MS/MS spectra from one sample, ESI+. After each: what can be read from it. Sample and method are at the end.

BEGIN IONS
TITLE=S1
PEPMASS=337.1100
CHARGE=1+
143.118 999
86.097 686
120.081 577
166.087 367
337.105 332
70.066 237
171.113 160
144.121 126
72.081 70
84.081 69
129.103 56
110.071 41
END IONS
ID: Formula candidates: C19H18N2O2P+, score 0.43. Fragments with one fitting formula: 129.103 C6H13N2O+, 120.081 C8H10N+, 86.097 C5H12N+, 84.081 C5H10N+, 72.081 C4H10N+, 70.066 C4H8N+. Possible markers: 120.081 (phenylalanine immonium), 86.097 (leucine or isoleucine immonium), 70.066 (proline immonium). RT 180 s.

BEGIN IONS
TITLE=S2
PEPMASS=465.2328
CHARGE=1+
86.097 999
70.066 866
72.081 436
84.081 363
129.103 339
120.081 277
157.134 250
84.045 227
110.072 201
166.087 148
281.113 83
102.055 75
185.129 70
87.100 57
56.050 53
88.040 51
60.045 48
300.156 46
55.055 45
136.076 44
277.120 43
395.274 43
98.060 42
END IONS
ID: Ion C22H33N4O7+, likely [M+H]+ of C22H32N4O7; structure open. A better scan would help confirm this. RT 181 s.
Peaks:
300.156: C13H22N3O5+
281.113: C13H17N2O5+
185.129: C9H17N2O2+
166.087: C9H12NO2+
157.134: C8H17N2O+
136.076: C8H10NO+
129.103: C6H13N2O+
120.081: C8H10N+
110.072: C5H8N3+
102.055: C4H8NO2+
98.060: C5H8NO+
88.040: C3H6NO2+
86.097: C5H12N+
84.081: C5H10N+
84.045: C4H6NO+
72.081: C4H10N+
70.066: C4H8N+
60.045: C2H6NO+
56.050: C3H6N+
55.055: C4H7+
Ranked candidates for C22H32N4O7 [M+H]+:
CC(C)CC(NC(=O)CN)C(=O)NC(Cc1ccccc1)C(=O)NC(CCC(=O)O)C(=O)O (in silico), p=12%
CCC(C)C(NC(=O)CN)C(=O)NC(Cc1ccccc1)C(=O)NC(CCC(=O)O)C(=O)O (in silico), p=3%
not listed, p=85%

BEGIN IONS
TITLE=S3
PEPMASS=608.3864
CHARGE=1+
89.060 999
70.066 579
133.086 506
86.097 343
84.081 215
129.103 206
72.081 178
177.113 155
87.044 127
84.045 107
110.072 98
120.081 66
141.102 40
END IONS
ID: Tentative composition C26H58NO14+. RT 181 s.
Peaks:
177.113: C8H17O4+
133.086: C6H13O3+
89.060: C4H9O2+
87.044: C4H7O2+

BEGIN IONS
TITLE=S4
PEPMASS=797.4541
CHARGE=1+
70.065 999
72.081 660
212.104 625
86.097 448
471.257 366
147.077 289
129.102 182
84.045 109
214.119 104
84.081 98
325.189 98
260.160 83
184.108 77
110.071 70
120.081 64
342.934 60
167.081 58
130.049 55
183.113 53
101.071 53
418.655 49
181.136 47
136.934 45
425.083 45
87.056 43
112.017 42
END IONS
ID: Ion C35H61N10O11+, likely [M+H]+ of C35H60N10O11; structure open. RT 182 s.
Peaks:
214.119: C9H16N3O3+
212.104: C9H14N3O3+
184.108: C8H14N3O2+
183.113: C9H15N2O2+
167.081: C8H11N2O2+
147.077: C5H11N2O3+
130.049: C5H8NO3+
129.102: C6H13N2O+
120.081: C8H10N+
110.071: C5H8N3+
101.071: C4H9N2O+
87.056: C3H7N2O+
86.097: C5H12N+
84.081: C5H10N+
84.045: C4H6NO+
72.081: C4H10N+
70.065: C4H8N+

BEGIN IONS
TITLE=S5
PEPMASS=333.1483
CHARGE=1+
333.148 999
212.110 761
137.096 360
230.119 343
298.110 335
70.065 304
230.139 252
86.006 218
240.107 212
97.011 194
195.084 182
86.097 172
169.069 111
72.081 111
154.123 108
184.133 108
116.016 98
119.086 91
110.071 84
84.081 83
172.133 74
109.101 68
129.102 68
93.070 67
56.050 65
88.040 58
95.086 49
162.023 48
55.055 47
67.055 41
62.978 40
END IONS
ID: Ion C14H25N2O5S+, likely [M+H]+ of C14H24N2O5S; structure open. RT 184 s.
Peaks:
333.148: C14H25N2O5S+ (precursor)
298.110: C14H20NO4S+ (loss of H2O + NH3)
240.107: C12H18NO2S+ (loss of C2H7NO3)
230.139: C11H20NO4+
230.119: C14H16NO2+
212.110: C11H18NOS+
195.084: C11H15OS+
184.133: C10H18NO2+
172.133: C9H18NO2+
169.069: C9H13OS+
162.023: C5H8NO3S+
154.123: C9H16NO+
137.096: C9H13O+
129.102: C6H13N2O+
119.086: C9H11+
116.016: C4H6NOS+
109.101: C8H13+
97.011: C5H5S+
95.086: C7H11+
93.070: C7H9+
88.040: C3H6NO2+
86.097: C5H12N+
86.006: C3H4NS+
84.081: C5H10N+
72.081: C4H10N+
70.065: C4H8N+
67.055: C5H7+
56.050: C3H6N+
55.055: C4H7+
Ranked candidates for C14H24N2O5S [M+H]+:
O=C(O)CCCCCCCC1NC(C(=O)NCC(=O)O)CS1 (in silico), p=17%
not listed, p=83%

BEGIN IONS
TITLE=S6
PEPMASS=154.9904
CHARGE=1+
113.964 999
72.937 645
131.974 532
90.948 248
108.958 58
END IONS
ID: Reads as inorganic or metal-containing ion. RT 185 s.

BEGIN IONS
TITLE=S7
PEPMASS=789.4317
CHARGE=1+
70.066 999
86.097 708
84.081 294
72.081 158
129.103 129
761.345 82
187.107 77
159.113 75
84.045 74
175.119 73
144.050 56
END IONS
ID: Tentative composition C33H61N10O10S+. A better scan would help confirm this. RT 187 s.
Peaks:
175.119: C6H15N4O2+
159.113: C7H15N2O2+
129.103: C6H13N2O+
86.097: C5H12N+
84.081: C5H10N+
84.045: C4H6NO+
72.081: C4H10N+
70.066: C4H8N+

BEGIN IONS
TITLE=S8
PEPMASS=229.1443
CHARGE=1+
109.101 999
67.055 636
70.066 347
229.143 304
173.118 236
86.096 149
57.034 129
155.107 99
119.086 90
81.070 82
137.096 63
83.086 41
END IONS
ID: Fragments with one fitting formula: 173.118 C9H17O3+, 155.107 C9H15O2+, 137.096 C9H13O+, 109.101 C8H13+, 86.096 C5H12N+, 81.070 C6H9+, 70.066 C4H8N+, 67.055 C5H7+, 57.034 C3H5O+. Possible markers: 70.066 (proline immonium). RT 189 s.

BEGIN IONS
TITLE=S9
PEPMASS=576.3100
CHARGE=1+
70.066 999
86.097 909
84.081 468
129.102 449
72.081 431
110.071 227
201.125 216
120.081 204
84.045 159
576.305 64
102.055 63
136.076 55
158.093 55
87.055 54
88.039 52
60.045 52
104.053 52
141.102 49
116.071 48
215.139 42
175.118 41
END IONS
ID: Formula candidates: C30H46N3O6S+, score 0.33. Fragments with one fitting formula: 158.093 C6H12N3O2+, 136.076 C8H10NO+, 129.102 C6H13N2O+, 120.081 C8H10N+, 110.071 C5H8N3+, 102.055 C4H8NO2+, 88.039 C3H6NO2+, 87.055 C3H7N2O+, 86.097 C5H12N+, 84.081 C5H10N+, 84.045 C4H6NO+, 72.081 C4H10N+, 70.066 C4H8N+, 60.045 C2H6NO+. Possible markers: 120.081 (phenylalanine immonium), 110.071 (histidine immonium), 86.097 (leucine or isoleucine immonium). RT 190 s.

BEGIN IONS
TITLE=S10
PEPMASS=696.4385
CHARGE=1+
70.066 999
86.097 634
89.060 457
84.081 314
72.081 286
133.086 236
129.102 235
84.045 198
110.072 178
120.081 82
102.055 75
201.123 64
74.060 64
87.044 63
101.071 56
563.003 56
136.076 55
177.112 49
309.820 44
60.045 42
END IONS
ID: Tentative composition C30H66NO16+. RT 190 s.
Peaks:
177.112: C8H17O4+
133.086: C6H13O3+
89.060: C4H9O2+
87.044: C4H7O2+

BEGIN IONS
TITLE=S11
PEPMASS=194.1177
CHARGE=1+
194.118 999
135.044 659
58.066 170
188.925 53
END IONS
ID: [M]+ of C11H16NO2; best candidate, uncertain: (4-carboxyphenyl)methyl-trimethylazanium, C[N+](C)(C)Cc1ccc(C(=O)O)cc1. RT 195 s.
Peaks:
194.118: C11H16NO2+ (precursor)
135.044: C8H7O2+ (loss of C3H9N)
58.066: C3H8N+
Ranked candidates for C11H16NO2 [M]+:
(4-carboxyphenyl)methyl-trimethylazanium, C[N+](C)(C)Cc1ccc(C(=O)O)cc1, p=58%
(3-carboxyphenyl)methyl-trimethylazanium, C[N+](C)(C)Cc1cccc(C(=O)O)c1, p=6%
not listed, p=36%

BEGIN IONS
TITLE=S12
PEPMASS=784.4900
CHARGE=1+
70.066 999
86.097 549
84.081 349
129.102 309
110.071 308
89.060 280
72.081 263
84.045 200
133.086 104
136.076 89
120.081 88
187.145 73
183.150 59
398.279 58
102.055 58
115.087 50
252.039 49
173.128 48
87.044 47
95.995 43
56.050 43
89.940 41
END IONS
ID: Ion formula C34H74NO18+; adduct and structure open. A better scan would help confirm this. RT 198 s.
Peaks:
133.086: C6H13O3+
89.060: C4H9O2+
87.044: C4H7O2+

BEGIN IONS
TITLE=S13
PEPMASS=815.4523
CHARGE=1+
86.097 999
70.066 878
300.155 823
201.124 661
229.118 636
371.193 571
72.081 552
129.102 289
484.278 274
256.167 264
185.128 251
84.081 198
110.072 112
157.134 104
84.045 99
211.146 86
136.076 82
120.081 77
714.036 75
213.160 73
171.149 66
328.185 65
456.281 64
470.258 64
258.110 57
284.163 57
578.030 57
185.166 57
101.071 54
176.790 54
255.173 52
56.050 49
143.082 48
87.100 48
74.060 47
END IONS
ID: Fragments with one fitting formula: 171.149 C9H19N2O+, 157.134 C8H17N2O+, 136.076 C8H10NO+, 129.102 C6H13N2O+, 120.081 C8H10N+, 110.072 C5H8N3+, 101.071 C4H9N2O+, 86.097 C5H12N+, 84.081 C5H10N+, 84.045 C4H6NO+, 72.081 C4H10N+, 70.066 C4H8N+. Possible markers: 86.097 (leucine or isoleucine immonium), 84.081 (lysine or pipecolate immonium), 70.066 (proline immonium). RT 199 s.

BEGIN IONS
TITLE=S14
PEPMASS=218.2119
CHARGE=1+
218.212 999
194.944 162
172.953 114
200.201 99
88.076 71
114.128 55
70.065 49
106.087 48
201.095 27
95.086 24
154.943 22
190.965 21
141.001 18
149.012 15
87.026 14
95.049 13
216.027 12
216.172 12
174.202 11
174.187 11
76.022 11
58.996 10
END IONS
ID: Ion formula C12H28NO2+; adduct and structure open. RT 203 s.

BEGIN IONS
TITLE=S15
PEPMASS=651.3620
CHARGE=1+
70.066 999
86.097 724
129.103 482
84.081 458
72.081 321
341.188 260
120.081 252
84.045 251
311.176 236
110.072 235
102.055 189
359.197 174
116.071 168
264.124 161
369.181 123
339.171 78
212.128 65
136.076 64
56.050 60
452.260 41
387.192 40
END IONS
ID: Tentative composition C32H51N4O10+. Another ion of the same compound would help confirm this. RT 204 s.
Peaks:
452.260: C19H38N3O9+
387.192: C21H27N2O5+
369.181: C21H25N2O4+
359.197: C20H27N2O4+
341.188: C20H25N2O3+
339.171: C20H23N2O3+
311.176: C19H23N2O2+
264.124: C14H18NO4+
212.128: C11H18NO3+
136.076: C8H10NO+
129.103: C6H13N2O+
120.081: C8H10N+
116.071: C5H10NO2+
110.072: C5H8N3+
102.055: C4H8NO2+
86.097: C5H12N+
84.081: C5H10N+
84.045: C4H6NO+
72.081: C4H10N+
70.066: C4H8N+
56.050: C3H6N+

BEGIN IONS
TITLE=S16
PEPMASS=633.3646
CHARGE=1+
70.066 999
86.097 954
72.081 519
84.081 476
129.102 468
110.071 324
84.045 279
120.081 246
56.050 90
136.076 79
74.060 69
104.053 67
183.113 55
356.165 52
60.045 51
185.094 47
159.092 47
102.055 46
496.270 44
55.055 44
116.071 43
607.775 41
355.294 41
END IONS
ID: Fragments with one fitting formula: 136.076 C8H10NO+, 129.102 C6H13N2O+, 120.081 C8H10N+, 110.071 C5H8N3+, 86.097 C5H12N+, 84.081 C5H10N+, 84.045 C4H6NO+, 74.060 C3H8NO+, 72.081 C4H10N+, 70.066 C4H8N+, 60.045 C2H6NO+, 56.050 C3H6N+. Possible markers: 120.081 (phenylalanine immonium), 110.071 (histidine immonium), 86.097 (leucine or isoleucine immonium). RT 204 s.

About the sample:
Organism or sample type: Mus musculus
Instrument: Q Exactive
Extract: methanol-water (1:1)
Method: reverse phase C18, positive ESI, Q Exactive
Study: ABX 3D Mouse Plates 1-16
MassIVE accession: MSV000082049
